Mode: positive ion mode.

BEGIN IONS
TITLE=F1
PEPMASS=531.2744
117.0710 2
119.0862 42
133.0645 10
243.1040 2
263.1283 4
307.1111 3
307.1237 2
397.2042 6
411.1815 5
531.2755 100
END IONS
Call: Tentative composition C33H39O6+. This ion alone may not settle the call. RT 123 s.
Peak assignments: 117.0710 = C9H9+ | 119.0862 = C9H11+ | 133.0645 = C9H9O+ | 243.1040 = C15H15O3+ | 263.1283 = C15H19O4+ | 397.2042 = C24H29O5+ | 411.1815 = C24H27O6+ | 531.2755 = C33H39O6+ precursor

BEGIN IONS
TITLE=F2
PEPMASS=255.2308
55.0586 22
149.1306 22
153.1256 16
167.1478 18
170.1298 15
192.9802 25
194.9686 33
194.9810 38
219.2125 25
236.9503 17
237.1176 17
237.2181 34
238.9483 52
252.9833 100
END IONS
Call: No annotation. RT 125 s.

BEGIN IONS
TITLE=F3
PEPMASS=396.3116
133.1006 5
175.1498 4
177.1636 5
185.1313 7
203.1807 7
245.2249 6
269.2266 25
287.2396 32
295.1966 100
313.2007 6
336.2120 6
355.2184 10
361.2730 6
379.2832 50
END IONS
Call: Tentative composition C23H42NO4+. This ion alone may not settle the call. RT 126 s.

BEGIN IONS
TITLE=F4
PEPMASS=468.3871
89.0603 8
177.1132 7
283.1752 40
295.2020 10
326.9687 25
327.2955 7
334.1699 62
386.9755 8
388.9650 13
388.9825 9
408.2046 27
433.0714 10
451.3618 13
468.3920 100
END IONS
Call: Losses from the precursor: NH3 to 451.3618. Fragments with one fitting formula: 89.0603 C4H9O2+. RT 127 s.

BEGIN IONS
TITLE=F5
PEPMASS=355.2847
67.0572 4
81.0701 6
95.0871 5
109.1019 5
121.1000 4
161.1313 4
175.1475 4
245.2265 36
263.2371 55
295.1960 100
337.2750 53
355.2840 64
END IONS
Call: The ion is C21H39O4+. This ion alone may not settle the call. RT 129 s.
Peak assignments: 81.0701 = C6H9+ | 109.1019 = C8H13+ | 245.2265 = C18H29+ | 263.2371 = C18H31O+ loss of C3H8O3 | 337.2750 = C21H37O3+ loss of H2O | 355.2840 = C21H39O4+ precursor

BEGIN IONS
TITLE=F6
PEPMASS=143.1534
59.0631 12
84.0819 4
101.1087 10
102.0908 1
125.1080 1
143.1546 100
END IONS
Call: Ion C8H19N2+, likely [M+H]+ of C8H18N2; structure open. Class: Organonitrogen compounds. RT 131 s.
Peak assignments: 84.0819 = C5H10N+ loss of C3H9N | 101.1087 = C5H13N2+ loss of C3H6 | 143.1546 = C8H19N2+ precursor
Structure candidates for C8H18N2 [M+H]+, most likely first: N,N'-di(propan-2-yl)ethene-1,2-diamine, CC(C)NC=CNC(C)C 0.06 | N,N'-di(propan-2-yl)ethanimidamide, CC(=NC(C)C)NC(C)C 0.06 | something else 0.88

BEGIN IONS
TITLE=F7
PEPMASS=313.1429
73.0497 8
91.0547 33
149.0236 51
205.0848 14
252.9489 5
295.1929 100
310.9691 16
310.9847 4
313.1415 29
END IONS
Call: Tentative composition C19H21O4+. This scan alone may not settle the call. RT 131 s.

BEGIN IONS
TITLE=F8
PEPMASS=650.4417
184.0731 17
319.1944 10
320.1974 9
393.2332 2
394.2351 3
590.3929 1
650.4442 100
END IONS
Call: Ion C33H65NO9P+, likely [M+H]+ of C33H64NO9P; structure open. Class: Glycerophospholipids. RT 135 s.
Peak assignments: 184.0731 = C5H15NO4P+ | 394.2351 = C18H37NO6P+ | 650.4442 = C33H65NO9P+ precursor

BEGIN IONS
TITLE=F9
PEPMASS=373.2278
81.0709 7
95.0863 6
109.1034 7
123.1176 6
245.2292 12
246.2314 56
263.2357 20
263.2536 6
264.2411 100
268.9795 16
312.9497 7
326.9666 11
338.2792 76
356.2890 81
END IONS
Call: Fragments with one fitting formula: 123.1176 C9H15+, 95.0863 C7H11+, 81.0709 C6H9+. RT 136 s.

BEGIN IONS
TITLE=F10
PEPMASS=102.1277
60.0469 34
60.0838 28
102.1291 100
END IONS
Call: Tentative composition C6H16N+. RT 141 s.

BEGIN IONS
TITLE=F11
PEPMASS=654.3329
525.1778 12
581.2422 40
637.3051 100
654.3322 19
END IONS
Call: Tentatively CC(C)(C)c1ccc(OP2(=O)OCC3(CO2)COP(=O)(Oc2ccc(C(C)(C)C)cc2C(C)(C)C)OC3)c(C(C)(C)C)c1 (C33H50O8P2, [M+NH4]+). RT 164 s.
Peak assignments: 581.2422 = C29H43O8P2+ loss of C4H11N | 637.3051 = C33H51O8P2+ loss of NH3 | 654.3322 = C33H54NO8P2+ precursor
Structure candidates for C33H50O8P2 [M+NH4]+, most likely first: CC(C)(C)c1ccc(OP2(=O)OCC3(CO2)COP(=O)(Oc2ccc(C(C)(C)C)cc2C(C)(C)C)OC3)c(C(C)(C)C)c1 0.63 | something else 0.37

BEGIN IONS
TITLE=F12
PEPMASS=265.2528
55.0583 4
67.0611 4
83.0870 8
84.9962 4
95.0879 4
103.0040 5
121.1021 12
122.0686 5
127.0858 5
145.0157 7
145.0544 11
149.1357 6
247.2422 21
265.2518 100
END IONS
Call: The ion is C18H33O+. Possibly formed in the source. RT 166 s.

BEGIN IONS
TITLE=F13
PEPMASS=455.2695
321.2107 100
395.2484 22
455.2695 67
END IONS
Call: Tentative composition C28H36N2NaO2+. This ion alone may not settle the call. RT 170 s.
Peak assignments: 321.2107 = C22H27NO+• | 395.2484 = C26H32N2Na+ loss of C2H4O2 | 455.2695 = C28H36N2NaO2+ precursor

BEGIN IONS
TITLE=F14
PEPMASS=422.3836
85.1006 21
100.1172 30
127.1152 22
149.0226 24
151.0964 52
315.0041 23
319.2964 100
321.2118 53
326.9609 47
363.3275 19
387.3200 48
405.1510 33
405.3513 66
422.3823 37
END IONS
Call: Tentative composition C23H52NO5+. This scan alone may not settle the call. RT 172 s.

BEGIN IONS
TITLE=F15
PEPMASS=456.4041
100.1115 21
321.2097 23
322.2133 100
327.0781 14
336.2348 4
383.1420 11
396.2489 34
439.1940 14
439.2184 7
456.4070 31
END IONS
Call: Tentative composition C27H54NO4+. This scan alone may not settle the call. Much of the strong signal is not assigned to this ion. RT 172 s.

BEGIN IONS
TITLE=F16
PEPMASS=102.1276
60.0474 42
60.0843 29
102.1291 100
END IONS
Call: Tentative composition C6H16N+. RT 174 s.

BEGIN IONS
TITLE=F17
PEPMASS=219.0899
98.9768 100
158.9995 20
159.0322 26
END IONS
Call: Likely metal adduct ion. RT 174 s.

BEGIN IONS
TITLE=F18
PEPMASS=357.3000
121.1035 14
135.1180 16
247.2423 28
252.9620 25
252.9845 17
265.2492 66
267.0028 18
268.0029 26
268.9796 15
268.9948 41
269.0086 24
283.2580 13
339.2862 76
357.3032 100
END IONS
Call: The ion is C21H41O4+. RT 177 s.

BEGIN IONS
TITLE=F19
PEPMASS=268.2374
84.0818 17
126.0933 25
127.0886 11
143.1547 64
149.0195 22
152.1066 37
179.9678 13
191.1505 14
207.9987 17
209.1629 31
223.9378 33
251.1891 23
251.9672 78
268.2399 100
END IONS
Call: Fragments with one fitting formula: 143.1547 C8H19N2+, 84.0818 C5H10N+. Commonly read as 84.0818 (lysine or pipecolate immonium), though other structures fit. RT 179 s.

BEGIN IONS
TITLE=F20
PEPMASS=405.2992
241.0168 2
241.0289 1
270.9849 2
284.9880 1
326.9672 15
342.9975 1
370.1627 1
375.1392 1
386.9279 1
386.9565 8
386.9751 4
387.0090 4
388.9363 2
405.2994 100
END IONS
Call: Tentative composition C23H42NaO4+. This ion alone may not settle the call. RT 180 s.

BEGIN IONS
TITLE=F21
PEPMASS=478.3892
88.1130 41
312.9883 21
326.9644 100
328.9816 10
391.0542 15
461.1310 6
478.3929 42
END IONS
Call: The ion is C29H52NO4+. This scan alone may not settle the call. Much of the strong signal is not assigned to this ion. RT 183 s.

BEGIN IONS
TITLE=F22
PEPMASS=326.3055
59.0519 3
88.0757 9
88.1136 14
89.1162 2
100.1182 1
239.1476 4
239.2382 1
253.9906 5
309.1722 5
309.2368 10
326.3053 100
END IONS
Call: The ion is C20H40NO2+. RT 185 s.

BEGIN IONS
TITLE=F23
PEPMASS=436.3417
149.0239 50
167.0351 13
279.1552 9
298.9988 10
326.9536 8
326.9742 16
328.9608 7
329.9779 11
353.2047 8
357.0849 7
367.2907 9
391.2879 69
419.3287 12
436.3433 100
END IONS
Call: Tentative composition C26H46NO4+. RT 185 s.
Peak assignments: 149.0239 = C8H5O3+ | 167.0351 = C8H7O4+ | 367.2907 = C25H37NO+• | 391.2879 = C24H39O4+ loss of C2H7N | 436.3433 = C26H46NO4+ precursor
Structure candidates for C26H42O4 [M+NH4]+, most likely first: Dinonyl phthalate, CCCCCCCCCOC(=O)c1ccccc1C(=O)OCCCCCCCCC 0.05 | 2-octadecoxycarbonylbenzoic acid, CCCCCCCCCCCCCCCCCCOC(=O)c1ccccc1C(=O)O 0.04 | Octyl decyl phthalate, CCCCCCCCCCOC(=O)c1ccccc1C(=O)OCCCCCCCC 0.03 | something else 0.88

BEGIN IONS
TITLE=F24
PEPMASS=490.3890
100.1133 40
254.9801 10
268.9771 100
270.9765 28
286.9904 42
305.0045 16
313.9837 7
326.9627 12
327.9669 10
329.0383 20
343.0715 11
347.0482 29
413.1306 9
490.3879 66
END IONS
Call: The ion is C30H52NO4+. This scan alone may not settle the call. Much of the strong signal is not assigned to this ion. RT 186 s.

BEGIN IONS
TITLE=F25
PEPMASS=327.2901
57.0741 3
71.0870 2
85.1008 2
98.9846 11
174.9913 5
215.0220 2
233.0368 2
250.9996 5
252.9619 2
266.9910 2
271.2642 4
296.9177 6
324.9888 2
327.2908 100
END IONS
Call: Tentative composition C20H39O3+. This scan alone may not settle the call. RT 187 s.

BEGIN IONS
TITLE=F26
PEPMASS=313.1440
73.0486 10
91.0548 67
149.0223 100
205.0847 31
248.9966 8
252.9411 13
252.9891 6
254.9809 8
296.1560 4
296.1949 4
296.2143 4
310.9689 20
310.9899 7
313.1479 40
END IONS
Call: The ion is C19H21O4+. This scan alone may not settle the call. RT 190 s.

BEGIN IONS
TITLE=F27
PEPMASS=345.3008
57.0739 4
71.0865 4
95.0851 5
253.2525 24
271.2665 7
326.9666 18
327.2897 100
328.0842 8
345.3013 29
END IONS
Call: A weak lead: MG 17:0, C20H40O4, [M+H]+. RT 190 s.
Peak assignments: 71.0865 = C5H11+ | 95.0851 = C7H11+ | 253.2525 = C17H33O+ loss of C3H8O3 | 327.2897 = C20H39O3+ loss of H2O | 345.3013 = C20H41O4+ precursor

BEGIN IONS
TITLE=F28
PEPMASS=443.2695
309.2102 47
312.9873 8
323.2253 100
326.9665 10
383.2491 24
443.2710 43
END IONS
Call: Ranked ion formulas (unconfirmed): C29H35N2O2+, score 0.30. Losses from the precursor: C2H4O2 to 383.2491. RT 191 s.

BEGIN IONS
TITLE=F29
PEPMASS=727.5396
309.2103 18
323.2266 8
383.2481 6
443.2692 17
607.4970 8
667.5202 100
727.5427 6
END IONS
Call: Ranked ion formulas (unconfirmed): C40H76N2O7P+, score 0.24. Losses from the precursor: C2H4O2 to 667.5202. RT 191 s.

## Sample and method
Run type: pooled QC
Dataset: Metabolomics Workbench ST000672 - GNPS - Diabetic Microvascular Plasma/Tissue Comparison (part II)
